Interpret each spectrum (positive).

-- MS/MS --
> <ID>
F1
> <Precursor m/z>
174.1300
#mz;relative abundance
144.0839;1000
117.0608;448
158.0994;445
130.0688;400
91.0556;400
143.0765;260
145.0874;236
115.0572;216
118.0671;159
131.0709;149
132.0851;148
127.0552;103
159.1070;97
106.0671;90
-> By mass alone: 91.0556 C7H7+. Commonly read as 91.0556 (benzyl or tropylium), though other structures fit. RT 666 s.

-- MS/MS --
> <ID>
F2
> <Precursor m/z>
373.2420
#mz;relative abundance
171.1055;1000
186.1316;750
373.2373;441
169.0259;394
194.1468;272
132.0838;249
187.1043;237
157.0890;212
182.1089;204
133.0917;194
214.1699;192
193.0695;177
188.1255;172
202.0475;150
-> By mass alone: 169.0259 C6H5N2O4+. RT 586 s.

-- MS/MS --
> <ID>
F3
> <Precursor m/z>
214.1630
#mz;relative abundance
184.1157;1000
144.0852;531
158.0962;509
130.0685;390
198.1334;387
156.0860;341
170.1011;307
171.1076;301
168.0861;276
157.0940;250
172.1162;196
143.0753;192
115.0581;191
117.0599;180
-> Mass differences fit C3H6 to 172.1162. RT 654 s.

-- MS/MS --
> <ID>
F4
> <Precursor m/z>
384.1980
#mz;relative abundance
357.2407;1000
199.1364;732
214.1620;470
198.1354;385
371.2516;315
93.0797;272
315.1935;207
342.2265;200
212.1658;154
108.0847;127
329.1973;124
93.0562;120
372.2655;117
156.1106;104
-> No annotation. RT 577 s.

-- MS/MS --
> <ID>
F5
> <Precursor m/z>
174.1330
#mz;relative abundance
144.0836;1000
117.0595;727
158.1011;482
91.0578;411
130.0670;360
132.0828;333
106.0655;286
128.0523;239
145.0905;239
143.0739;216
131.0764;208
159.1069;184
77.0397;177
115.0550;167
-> Unknown. RT 537 s.

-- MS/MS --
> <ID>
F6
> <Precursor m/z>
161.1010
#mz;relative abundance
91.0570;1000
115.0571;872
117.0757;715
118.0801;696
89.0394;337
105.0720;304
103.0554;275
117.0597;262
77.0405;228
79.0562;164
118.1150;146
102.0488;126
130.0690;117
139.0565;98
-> Unassigned. RT 557 s.

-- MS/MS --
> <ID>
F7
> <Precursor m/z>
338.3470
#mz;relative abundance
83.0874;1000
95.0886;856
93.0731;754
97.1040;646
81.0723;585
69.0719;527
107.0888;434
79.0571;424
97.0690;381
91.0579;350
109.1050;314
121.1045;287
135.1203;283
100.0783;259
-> Unknown. RT 654 s.

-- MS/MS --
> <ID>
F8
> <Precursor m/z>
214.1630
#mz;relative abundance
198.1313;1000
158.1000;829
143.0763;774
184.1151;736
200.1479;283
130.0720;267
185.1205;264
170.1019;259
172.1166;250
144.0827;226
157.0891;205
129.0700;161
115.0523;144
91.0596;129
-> Mass differences fit C3H6 to 172.1166, C4H8 to 158.1000. RT 519 s.

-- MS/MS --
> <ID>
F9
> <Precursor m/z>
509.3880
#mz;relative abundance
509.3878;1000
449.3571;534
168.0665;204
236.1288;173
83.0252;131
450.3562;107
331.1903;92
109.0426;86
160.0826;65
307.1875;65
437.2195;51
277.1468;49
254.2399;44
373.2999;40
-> By mass alone: 83.0252 C3H3N2O+. RT 594 s.

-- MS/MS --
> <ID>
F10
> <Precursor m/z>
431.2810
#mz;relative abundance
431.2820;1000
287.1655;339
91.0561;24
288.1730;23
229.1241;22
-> Candidate ion formulas, none certain: C26H39O5+ (score 0.14, explains 55%). RT 615 s.

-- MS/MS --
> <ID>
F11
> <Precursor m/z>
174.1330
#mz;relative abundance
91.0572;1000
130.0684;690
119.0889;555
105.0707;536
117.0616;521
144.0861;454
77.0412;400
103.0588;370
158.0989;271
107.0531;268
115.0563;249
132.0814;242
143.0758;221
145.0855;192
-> No confident match or formula. RT 570 s.

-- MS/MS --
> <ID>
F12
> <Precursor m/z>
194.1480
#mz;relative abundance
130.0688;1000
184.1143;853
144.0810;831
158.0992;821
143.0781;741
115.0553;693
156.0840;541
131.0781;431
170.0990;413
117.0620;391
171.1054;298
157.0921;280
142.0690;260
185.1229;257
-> No confident match or formula. RT 633 s.

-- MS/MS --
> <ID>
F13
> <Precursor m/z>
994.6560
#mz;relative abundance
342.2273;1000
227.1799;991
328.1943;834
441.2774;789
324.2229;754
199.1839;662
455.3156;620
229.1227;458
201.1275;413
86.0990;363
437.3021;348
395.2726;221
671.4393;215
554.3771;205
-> [M+H]+ of C50H87N7O13; a weak lead is CC(C)CCCCCCCC1CC(=O)NC(CCC(=O)O)C(=O)NC(CC(C)C)C(=O)NC(CC(C)C)C(=O)NC(C(C)C)C(=O)NC(CC(=O)O)C(=O)NC(CC(C)C)C(=O)NC(C(C)C)C(=O)O1 or something close to it. Class: Peptidomimetics. Estimated probability 0.51. RT 574 s.
Structure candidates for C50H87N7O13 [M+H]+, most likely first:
CC(C)CCCCCCCC1CC(=O)NC(CCC(=O)O)C(=O)NC(CC(C)C)C(=O)NC(CC(C)C)C(=O)NC(C(C)C)C(=O)NC(CC(=O)O)C(=O)NC(CC(C)C)C(=O)NC(C(C)C)C(=O)O1, p=0.11
CCC(C)CCCCCCC1CC(=O)NC(CCC(=O)O)C(=O)NC(CC(C)C)C(=O)NC(CC(C)C)C(=O)NC(C(C)C)C(=O)NC(CC(=O)O)C(=O)NC(CC(C)C)C(=O)NC(C(C)C)C(=O)O1, p=0.03
other, p=0.86
Peaks:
m/z 201.1275 C12H15N3+•
m/z 229.1227 C13H15N3O+•
m/z 324.2229 C21H28N2O+•
m/z 328.1943 C20H26NO3+
m/z 395.2726 C25H35N2O2+
m/z 554.3771 C33H50N2O5+•

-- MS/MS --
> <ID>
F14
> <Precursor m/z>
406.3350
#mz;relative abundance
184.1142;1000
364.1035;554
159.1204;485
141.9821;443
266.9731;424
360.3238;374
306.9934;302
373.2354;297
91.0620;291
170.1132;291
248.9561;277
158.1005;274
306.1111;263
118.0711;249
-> Ion formula C25H44NO3+; adduct and structure open. Some main peaks are unassigned, so the spectrum may be mixed. RT 665 s.

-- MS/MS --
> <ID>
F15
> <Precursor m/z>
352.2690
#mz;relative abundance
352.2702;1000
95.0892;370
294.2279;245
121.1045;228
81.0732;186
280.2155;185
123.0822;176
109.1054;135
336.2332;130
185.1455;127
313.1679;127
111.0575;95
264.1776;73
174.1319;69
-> Unknown. RT 523 s.

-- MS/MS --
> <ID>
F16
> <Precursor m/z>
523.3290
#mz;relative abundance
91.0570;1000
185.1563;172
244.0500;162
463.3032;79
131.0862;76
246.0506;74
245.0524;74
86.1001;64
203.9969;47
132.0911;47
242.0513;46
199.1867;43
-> Ion formula C27H48NaO8+; adduct and structure open. This scan alone may not settle the call. Some main peaks are unassigned, so the spectrum may be mixed. RT 689 s.

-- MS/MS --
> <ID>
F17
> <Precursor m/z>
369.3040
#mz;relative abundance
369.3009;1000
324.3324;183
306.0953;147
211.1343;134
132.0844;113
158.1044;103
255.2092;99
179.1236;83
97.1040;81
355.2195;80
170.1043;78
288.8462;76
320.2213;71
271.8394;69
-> No confident match or formula. RT 598 s.

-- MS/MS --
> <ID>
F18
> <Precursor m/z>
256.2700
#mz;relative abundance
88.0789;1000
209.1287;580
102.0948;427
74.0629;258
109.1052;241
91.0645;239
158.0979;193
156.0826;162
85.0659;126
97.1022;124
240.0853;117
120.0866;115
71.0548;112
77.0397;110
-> No annotation. RT 533 s.

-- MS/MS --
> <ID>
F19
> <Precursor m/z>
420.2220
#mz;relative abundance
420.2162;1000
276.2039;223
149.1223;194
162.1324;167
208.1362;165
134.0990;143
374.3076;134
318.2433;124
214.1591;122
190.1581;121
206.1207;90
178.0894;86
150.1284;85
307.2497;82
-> No confident match or formula. RT 542 s.

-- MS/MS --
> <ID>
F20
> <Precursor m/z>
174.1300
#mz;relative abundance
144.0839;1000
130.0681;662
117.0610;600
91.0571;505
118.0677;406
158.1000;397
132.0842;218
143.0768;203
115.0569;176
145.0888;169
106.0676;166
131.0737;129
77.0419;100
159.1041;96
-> Mass differences fit C4H8 to 118.0677, C3H9N to 115.0569, C5H8 to 106.0676. RT 548 s.

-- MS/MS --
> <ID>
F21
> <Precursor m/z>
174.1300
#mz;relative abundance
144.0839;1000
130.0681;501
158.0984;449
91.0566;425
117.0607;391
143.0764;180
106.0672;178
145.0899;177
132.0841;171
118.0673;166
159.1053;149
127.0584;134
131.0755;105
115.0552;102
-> Mass differences fit C4H8 to 118.0673, C3H9N to 115.0552, C5H8 to 106.0672. By mass alone: 115.0552 C9H7+. RT 632 s.

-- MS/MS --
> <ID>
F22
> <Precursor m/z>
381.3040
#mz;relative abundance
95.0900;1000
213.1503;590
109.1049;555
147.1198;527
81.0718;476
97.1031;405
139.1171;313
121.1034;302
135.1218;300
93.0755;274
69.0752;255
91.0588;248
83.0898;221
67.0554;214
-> Best ion formula, uncertain: C23H41O4+. Some main peaks are unassigned, so the spectrum may be mixed. RT 687 s.

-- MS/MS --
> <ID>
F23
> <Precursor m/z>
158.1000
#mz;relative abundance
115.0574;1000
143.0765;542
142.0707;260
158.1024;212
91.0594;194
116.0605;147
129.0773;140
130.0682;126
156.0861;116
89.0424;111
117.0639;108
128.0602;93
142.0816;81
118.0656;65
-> Mass differences fit C2H4 to 130.0682. RT 530 s.

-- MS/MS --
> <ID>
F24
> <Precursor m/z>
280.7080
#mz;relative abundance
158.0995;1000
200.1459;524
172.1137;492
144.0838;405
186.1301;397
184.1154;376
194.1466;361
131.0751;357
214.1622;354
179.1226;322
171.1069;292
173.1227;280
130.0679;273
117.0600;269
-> Unknown. RT 633 s.

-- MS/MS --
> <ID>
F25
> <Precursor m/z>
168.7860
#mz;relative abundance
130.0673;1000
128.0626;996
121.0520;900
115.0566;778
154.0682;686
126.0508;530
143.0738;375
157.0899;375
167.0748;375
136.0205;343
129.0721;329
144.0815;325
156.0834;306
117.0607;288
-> No confident match or formula. RT 557 s.

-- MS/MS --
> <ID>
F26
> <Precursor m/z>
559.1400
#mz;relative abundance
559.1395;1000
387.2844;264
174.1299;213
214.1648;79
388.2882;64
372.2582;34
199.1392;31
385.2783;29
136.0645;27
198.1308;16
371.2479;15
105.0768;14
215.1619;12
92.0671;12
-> Best ion formula, uncertain: C32H24NaO8+. This scan alone may not settle the call. RT 640 s.

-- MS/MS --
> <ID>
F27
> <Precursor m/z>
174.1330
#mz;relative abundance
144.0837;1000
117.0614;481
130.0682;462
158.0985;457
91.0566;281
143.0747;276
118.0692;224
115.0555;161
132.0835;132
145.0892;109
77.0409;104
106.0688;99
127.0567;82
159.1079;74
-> Mass differences fit C4H8 to 118.0692. RT 676 s.

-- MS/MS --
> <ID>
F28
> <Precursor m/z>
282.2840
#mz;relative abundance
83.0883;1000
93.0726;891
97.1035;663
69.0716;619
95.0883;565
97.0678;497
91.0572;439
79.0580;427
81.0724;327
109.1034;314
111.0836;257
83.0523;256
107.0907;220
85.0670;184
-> Unassigned. RT 568 s.

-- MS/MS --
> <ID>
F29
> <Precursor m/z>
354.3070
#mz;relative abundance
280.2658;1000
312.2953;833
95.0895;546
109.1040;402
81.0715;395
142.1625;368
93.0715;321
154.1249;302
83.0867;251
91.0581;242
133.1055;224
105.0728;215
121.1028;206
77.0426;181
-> Mass differences fit C2H2O to 312.2953. By mass alone: 121.1028 C9H13+, 83.0867 C6H11+. RT 647 s.

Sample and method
Sample origin: Bacillus velezensis and Burkholderia glumae
Acquired on: Xevo G2 Q-Tof
Preparation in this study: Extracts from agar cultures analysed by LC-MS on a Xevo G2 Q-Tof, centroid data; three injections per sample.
Sample: treatment: co-culture with B. glumae; setting: co-culture zone, B. velezensis side
Title: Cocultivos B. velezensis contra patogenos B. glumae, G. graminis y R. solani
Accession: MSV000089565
